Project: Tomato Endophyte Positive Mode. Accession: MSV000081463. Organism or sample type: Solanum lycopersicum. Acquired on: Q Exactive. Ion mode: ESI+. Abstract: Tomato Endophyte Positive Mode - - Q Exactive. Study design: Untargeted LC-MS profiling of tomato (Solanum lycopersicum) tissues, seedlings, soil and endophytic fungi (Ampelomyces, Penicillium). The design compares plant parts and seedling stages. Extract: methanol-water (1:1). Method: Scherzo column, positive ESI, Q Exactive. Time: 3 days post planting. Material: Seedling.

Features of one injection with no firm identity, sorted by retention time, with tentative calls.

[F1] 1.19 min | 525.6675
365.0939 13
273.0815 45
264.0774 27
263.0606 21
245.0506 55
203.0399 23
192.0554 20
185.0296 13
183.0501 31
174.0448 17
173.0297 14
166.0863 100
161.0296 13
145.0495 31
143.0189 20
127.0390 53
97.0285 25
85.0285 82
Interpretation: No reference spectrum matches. No formula scored well. Small ions: 145.0495 C6H9O4+, 127.0390 C6H7O3+, 97.0285 C5H5O2+, 85.0285 C4H5O2+.

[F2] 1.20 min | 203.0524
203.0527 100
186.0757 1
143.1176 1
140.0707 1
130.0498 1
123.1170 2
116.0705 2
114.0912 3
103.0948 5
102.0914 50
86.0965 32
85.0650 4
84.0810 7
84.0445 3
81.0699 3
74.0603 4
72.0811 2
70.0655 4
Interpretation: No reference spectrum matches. No formula scored well. Small ions: 84.0445 C4H6NO+.

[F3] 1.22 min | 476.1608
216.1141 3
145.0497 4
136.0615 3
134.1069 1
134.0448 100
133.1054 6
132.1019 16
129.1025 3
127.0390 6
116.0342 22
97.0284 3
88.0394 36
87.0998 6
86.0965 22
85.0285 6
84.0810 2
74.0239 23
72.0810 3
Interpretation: Best ion formula, uncertain: C16H30NO15+. This ion alone may not settle the call.
Peaks: 74.0239 C2H4NO2+; 85.0285 C4H5O2+; 86.0965 C5H12N+; 88.0394 C3H6NO2+; 116.0342 C4H6NO3+; 127.0390 C6H7O3+; 132.1019 C6H14NO2+; 134.0448 C4H8NO4+

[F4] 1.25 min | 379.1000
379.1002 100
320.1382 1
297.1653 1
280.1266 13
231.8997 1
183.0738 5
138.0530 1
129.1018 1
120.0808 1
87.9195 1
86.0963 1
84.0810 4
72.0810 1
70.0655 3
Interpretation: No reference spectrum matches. No formula scored well. Small ions: 120.0808 C8H10N+, 86.0963 C5H12N+, 84.0810 C5H10N+, 72.0810 C4H10N+, 70.0655 C4H8N+. Often a marker: 84.0810 (lysine or pipecolate immonium), 70.0655 (proline immonium); isomers are possible.

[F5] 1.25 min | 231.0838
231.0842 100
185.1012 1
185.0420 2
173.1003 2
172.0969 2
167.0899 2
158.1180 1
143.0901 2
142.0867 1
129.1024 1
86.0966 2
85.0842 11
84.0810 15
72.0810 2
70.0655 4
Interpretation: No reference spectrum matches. No formula scored well. Mass differences fit C2H6O to 185.0420. Small ions: 84.0810 C5H10N+, 72.0810 C4H10N+, 70.0655 C4H8N+. Often a marker: 84.0810 (lysine or pipecolate immonium), 70.0655 (proline immonium); isomers are possible.

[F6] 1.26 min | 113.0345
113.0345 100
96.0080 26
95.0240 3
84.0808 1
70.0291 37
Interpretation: [M+H]+ of C4H4N2O2, probably Uracil, O=c1cc[nH]c(=O)[nH]1. Class: Diazines.
Possible structures for C4H4N2O2 [M+H]+ (probability): Uracil, O=c1cc[nH]c(=O)[nH]1, p=80%; not listed, p=20%
Peaks: 70.0291 C3H4NO+; 95.0240 C4H3N2O+; 96.0080 C4H2NO2+; 113.0345 C4H5N2O2+ (precursor)

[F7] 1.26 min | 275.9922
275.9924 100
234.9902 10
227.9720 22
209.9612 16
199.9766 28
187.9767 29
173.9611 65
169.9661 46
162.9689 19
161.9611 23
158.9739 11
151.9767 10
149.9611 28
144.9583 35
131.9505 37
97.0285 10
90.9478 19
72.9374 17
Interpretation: Reads as inorganic or metal-containing ion.

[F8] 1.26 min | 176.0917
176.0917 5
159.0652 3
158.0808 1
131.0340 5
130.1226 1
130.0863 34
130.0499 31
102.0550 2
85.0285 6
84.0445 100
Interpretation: [M+H]+ of C7H13NO4, probably Poly(gamma-ethyl L-glutamate), CCOC(=O)CCC(N)C(=O)O.
Possible structures for C7H13NO4 [M+H]+ (probability): Poly(gamma-ethyl L-glutamate), CCOC(=O)CCC(N)C(=O)O, p=77%; not listed, p=23%
Peaks: 84.0445 C4H6NO+; 85.0285 C4H5O2+; 130.0499 C5H8NO3+; 130.0863 C6H12NO2+; 131.0340 C5H7O4+; 176.0917 C7H14NO4+ (precursor)

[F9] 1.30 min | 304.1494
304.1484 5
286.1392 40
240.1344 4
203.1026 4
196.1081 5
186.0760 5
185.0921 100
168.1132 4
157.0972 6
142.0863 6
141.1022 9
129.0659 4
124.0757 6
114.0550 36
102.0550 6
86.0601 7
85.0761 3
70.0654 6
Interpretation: [M+H]+ of C12H21N3O6, probably Nicotianamine, NC(CCNC(CCN1CCC1C(=O)O)C(=O)O)C(=O)O.
Possible structures for C12H21N3O6 [M+H]+ (probability): Nicotianamine, NC(CCNC(CCN1CCC1C(=O)O)C(=O)O)C(=O)O, p=75%; not listed, p=25%
Peaks: 70.0654 C4H8N+; 86.0601 C4H8NO+; 102.0550 C4H8NO2+; 114.0550 C5H8NO2+; 124.0757 C7H10NO+; 141.1022 C7H13N2O+; 142.0863 C7H12NO2+; 157.0972 C7H13N2O2+; 168.1132 C8H14N3O+; 185.0921 C8H13N2O3+; 186.0760 C8H12NO4+; 196.1081 C9H14N3O2+; 286.1392 C12H20N3O5+; 304.1484 C12H22N3O6+ (precursor)

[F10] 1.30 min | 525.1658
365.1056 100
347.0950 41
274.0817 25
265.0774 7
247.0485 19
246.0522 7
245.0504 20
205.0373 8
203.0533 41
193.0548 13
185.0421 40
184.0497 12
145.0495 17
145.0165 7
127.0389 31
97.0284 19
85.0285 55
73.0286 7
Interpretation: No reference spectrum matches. Tentative formulas, best first: C25H30N2NaO7S+ 0.11. Small ions: 127.0389 C6H7O3+, 97.0284 C5H5O2+, 85.0285 C4H5O2+, 73.0286 C3H5O2+.

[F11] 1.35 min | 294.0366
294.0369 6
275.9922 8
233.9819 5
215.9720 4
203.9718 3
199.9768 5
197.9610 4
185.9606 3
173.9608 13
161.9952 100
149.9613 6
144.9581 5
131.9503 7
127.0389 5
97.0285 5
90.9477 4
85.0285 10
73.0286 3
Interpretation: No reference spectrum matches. No formula scored well. Mass differences fit C5H8O4 to 161.9952. Small ions: 85.0285 C4H5O2+.

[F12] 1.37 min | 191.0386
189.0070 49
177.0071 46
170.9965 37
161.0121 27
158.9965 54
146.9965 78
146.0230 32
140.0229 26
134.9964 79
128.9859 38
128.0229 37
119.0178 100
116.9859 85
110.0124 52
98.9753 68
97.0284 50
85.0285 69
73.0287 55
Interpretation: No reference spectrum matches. No formula scored well. Small ions: 97.0284 C5H5O2+, 85.0285 C4H5O2+, 73.0287 C3H5O2+.

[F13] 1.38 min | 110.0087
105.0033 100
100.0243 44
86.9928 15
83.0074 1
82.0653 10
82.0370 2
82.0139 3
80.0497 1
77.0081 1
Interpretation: Likely magnesium adduct ion: MgC3H4NO2+.

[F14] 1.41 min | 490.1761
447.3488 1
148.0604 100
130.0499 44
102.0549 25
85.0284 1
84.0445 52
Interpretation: Likely magnesium adduct ion: MgC17H30N4O11+.

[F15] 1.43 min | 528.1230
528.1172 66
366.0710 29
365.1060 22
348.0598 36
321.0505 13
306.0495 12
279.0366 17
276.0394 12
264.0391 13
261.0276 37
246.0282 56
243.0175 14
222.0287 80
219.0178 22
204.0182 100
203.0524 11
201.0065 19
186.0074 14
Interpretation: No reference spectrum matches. Tentative formulas, best first: C20H28NNaO12P+ 0.11. Mass differences fit C6H10O5 to 366.0710, C6H12O6 to 348.0598, C12H20O10 to 204.0182.
